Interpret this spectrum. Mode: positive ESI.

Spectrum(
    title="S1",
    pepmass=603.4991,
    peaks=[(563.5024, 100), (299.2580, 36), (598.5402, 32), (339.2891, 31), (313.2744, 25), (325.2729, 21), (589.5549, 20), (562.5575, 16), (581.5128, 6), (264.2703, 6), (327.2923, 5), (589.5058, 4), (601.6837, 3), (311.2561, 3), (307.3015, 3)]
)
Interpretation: Tentative composition C36H68NaO5+. tR 7.7 min.
Annotated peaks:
- 313.2744: C19H37O3+
- 299.2580: C18H35O3+

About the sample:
Source: Rattus norvegicus
Preparation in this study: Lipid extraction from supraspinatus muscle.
Study design: Rats received bilateral rotator cuff tears of the supraspinatus muscle. Muscle lipidomes were profiled at 0, 10, 30 and 60 days after surgery to follow changes over time.
Setting: right shoulder
Time: 30 days after surgery
Material: supraspinatus muscle
Health: rotator cuff tear
Title: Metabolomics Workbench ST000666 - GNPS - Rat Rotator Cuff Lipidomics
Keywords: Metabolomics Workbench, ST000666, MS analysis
